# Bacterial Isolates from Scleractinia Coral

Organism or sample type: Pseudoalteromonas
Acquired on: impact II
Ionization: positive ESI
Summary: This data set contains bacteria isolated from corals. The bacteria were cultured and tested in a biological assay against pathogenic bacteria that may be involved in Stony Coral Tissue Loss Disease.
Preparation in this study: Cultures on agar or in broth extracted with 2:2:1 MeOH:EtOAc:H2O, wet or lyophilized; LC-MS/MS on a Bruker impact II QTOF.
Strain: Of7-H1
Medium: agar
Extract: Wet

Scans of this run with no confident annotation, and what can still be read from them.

Scan(title="S1", rtS=250, pepmass=261.1237, msms=[(82.065,28,"C5H8N+"),(91.054,2),(128.070,100,"C6H10NO2+")])
Assignment: Ion C14H17N2O3+, likely [M+H]+ of C14H16N2O3; structure open. Estimated probability 0.93.

Scan(title="S2", rtS=306, pepmass=273.1920, msms=[(69.070,5,"C5H9+"),(86.060,37,"C4H8NO+"),(91.055,6,"C7H7+"),(98.060,50,"C5H8NO+"),(111.056,5,"C5H7N2O+"),(128.082,50,"C5H10N3O+"),(154.123,69,"C9H16NO+"),(214.144,48,"C11H20NO3+ loss of CH5N3"),(273.192,100,"C12H25N4O3+ precursor")])
Assignment: Ion C12H25N4O3+, likely [M+H]+ of C12H24N4O3; structure open. Likely class: Carboxylic acids and derivatives. Estimated probability 0.75.
Ranked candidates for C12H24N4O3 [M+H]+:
  COC(=O)C(CC(C)C)NC(=O)CCCN=C(N)N (in silico) (15%)
  something else (85%)

Scan(title="S3", rtS=307, pepmass=484.3129, msms=[(70.065,24,"C4H8N+"),(86.096,20,"C5H12N+"),(141.102,4,"C7H13N2O+"),(201.123,100,"C9H17N2O3+"),(272.160,23,"C12H22N3O4+"),(484.312,9,"C23H42N5O6+ precursor")])
Assignment: Ion C23H42N5O6+, likely [M+H]+ of C23H41N5O6; structure open. Estimated probability 0.74.
Ranked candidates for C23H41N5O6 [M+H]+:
  CCC(C)C(N)C(=O)NCC(=O)NC(CC(C)C)C(=O)N1CCCC1C(=O)NCCCC(=O)O (in silico) (13%)
  something else (87%)

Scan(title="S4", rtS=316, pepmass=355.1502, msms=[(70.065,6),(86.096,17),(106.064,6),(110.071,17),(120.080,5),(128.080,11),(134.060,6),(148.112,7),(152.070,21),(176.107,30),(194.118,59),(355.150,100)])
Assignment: Mass differences fit C8H13NO5 to 152.070. Small ions: 148.112 C10H14N+, 120.080 C8H10N+, 110.071 C5H8N3+, 106.064 C7H8N+, 86.096 C5H12N+, 70.065 C4H8N+.

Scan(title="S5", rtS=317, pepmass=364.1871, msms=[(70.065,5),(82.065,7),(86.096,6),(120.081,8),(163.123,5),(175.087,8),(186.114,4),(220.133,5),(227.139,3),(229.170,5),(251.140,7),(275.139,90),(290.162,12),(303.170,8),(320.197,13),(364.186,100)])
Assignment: Mass differences fit CO2 to 320.197. Candidate ion formulas, none certain: C18H26N3O5+ (score 0.53, explains 96%). Top candidate: [M+H]+ of C18H25N3O5. If C18H26N3O5+: fragment formulas: 320.197 C17H26N3O3+, 303.170 C17H23N2O3+, 275.139 C15H19N2O3+, 251.140 C13H19N2O3+, 229.170 C15H21N2+, 220.133 C13H18NO2+, 175.087 C10H11N2O+, 163.123 C10H15N2+, 120.081 C8H10N+, 86.096 C5H12N+, 82.065 C5H8N+, 70.065 C4H8N+.

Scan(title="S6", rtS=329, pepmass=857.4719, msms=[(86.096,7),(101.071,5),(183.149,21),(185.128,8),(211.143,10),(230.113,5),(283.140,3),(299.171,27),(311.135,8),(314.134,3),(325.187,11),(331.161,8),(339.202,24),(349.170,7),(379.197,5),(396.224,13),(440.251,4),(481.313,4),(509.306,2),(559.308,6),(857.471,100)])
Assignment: Small ions: 101.071 C4H9N2O+, 86.096 C5H12N+.

Scan(title="S7", rtS=331, pepmass=369.1664, msms=[(84.081,6,"C5H10N+"),(128.071,7,"C6H10NO2+"),(148.111,7,"C10H14N+"),(152.071,16,"C8H10NO2+"),(176.107,25,"C11H14NO+"),(194.118,38,"C11H16NO2+"),(369.167,100,"C17H25N2O7+ precursor")])
Assignment: Best ion formula, uncertain: C17H25N2O7+. Likely class: Carboxylic acids and derivatives. Estimated probability 0.83.

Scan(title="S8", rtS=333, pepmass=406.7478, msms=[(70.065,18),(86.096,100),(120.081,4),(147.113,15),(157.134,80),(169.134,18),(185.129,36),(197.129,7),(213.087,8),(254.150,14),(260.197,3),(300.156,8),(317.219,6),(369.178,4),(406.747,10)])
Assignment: Small ions: 86.096 C5H12N+, 70.065 C4H8N+.

Scan(title="S9", rtS=357, pepmass=355.1656, msms=[(94.065,16,"C6H8N+"),(112.112,11,"C7H14N+"),(222.130,5),(355.166,100,"C20H23N2O4+ precursor")])
Assignment: Ion C20H23N2O4+, likely [M+H]+ of C20H22N2O4; structure open. Estimated probability 0.82.

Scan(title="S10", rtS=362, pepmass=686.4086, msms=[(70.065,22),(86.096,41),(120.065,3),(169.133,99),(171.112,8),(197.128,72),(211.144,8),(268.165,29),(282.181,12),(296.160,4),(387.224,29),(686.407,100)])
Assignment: Small ions: 86.096 C5H12N+, 70.065 C4H8N+.

Scan(title="S11", rtS=376, pepmass=380.2179, msms=[(74.060,9,"C3H8NO+"),(86.097,14,"C5H12N+"),(120.081,100,"C8H10N+"),(176.107,24,"C11H14NO+"),(187.143,4),(221.128,29,"C12H17N2O2+"),(233.149,23,"C10H21N2O4+"),(249.123,58,"C13H17N2O3+"),(380.218,14,"C19H30N3O5+ precursor")])
Assignment: Tentatively Phe-Leu-Thr, CC(C)CC(NC(=O)C(N)Cc1ccccc1)C(=O)NC(C(=O)O)C(C)O or a related isomer (C19H29N3O5, [M+H]+). Estimated probability 0.52.

Scan(title="S12", rtS=384, pepmass=265.0975, msms=[(107.049,10,"C7H7O+"),(167.060,9,"C11H7N2+ from *c1nccc2c1[nH]c1ccccc12"),(185.071,5,"C11H9N2O+ loss of C5H4O"),(206.084,68,"C14H10N2+•"),(219.092,19,"C15H11N2+ loss of CH2O2"),(247.087,22,"C16H11N2O+ loss of H2O"),(265.097,100,"C16H13N2O2+ precursor")])
Assignment: [M+H]+ of C16H12N2O2, probably Perlolyrine, OCc1ccc(-c2nccc3c2[nH]c2ccccc23)o1. Estimated probability 0.72.
Ranked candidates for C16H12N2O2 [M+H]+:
  Perlolyrine, OCc1ccc(-c2nccc3c2[nH]c2ccccc23)o1 (72%)
  something else (28%)

Scan(title="S13", rtS=387, pepmass=373.1756, msms=[(86.096,15,"C5H12N+"),(146.119,5),(284.128,100,"C17H18NO3+ loss of C3H7NO2"),(373.176,61,"C20H25N2O5+ precursor")])
Assignment: Ion C20H25N2O5+, likely [M+H]+ of C20H24N2O5; structure open. Estimated probability 0.83.
Ranked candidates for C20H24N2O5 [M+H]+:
  CN1CCC23c4c5ccc(O)c4OC2C(OC(=O)CCN)=CCC3(O)C1C5 (10%)
  CC(N)C(=O)Oc1ccc2c3c1OC1C(=O)CCC4(O)C(C2)N(C)CCC314 (3%)
  something else (87%)

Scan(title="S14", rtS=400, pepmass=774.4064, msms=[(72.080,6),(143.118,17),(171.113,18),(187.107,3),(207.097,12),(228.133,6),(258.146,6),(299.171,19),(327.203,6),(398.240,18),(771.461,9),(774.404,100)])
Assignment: Small ions: 143.118 C7H15N2O+, 72.080 C4H10N+.

Scan(title="S15", rtS=432, pepmass=322.2021, msms=[(86.097,5,"C5H12N+"),(153.079,14),(196.097,100,"C10H14NO3+")])
Assignment: Ion C18H28NO4+, likely [M+H]+ of C18H27NO4; structure open. Estimated probability 0.74.

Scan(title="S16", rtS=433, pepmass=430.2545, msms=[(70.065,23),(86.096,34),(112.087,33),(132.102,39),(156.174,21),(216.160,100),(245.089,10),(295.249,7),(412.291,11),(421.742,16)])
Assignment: Small ions: 156.174 C10H22N+, 132.102 C6H14NO2+, 86.096 C5H12N+, 70.065 C4H8N+. Candidate ion formulas, none certain: C20H36N3O7+ (score 0.13, explains 85%).

Scan(title="S17", rtS=436, pepmass=429.3187, msms=[(70.065,26,"C4H8N+"),(86.096,18,"C5H12N+"),(112.087,25,"C5H10N3+"),(115.087,3,"C5H11N2O+"),(132.102,20,"C6H14NO2+"),(156.175,24,"C10H22N+"),(170.153,5,"C10H20NO+"),(198.148,3),(216.159,36,"C11H22NO3+"),(295.249,4,"C16H31N4O+"),(429.317,100,"C20H41N6O4+ precursor")])
Assignment: Best ion formula, uncertain: C20H41N6O4+. Estimated probability 0.66.

Scan(title="S18", rtS=445, pepmass=339.1920, msms=[(72.081,6,"C4H10N+"),(106.065,4,"C7H8N+"),(120.045,3,"C7H6NO+"),(123.081,5,"C8H11O+"),(134.060,4,"C8H8NO+"),(152.071,13,"C8H10NO2+"),(176.107,25,"C11H14NO+"),(194.117,42,"C11H16NO2+"),(222.113,3,"C12H16NO3+"),(293.186,15,"C16H25N2O3+ loss of CH2O2"),(310.710,8),(337.209,4),(339.191,100,"C17H27N2O5+ precursor")])
Assignment: Ion C17H27N2O5+, likely [M+H]+ of C17H26N2O5; structure open. Likely class: Carboxylic acids and derivatives. Estimated probability 0.85.

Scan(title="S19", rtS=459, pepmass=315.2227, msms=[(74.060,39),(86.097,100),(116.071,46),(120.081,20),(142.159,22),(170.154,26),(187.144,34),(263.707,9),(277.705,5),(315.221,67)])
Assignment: Small ions: 142.159 C9H20N+, 86.097 C5H12N+, 74.060 C3H8NO+.
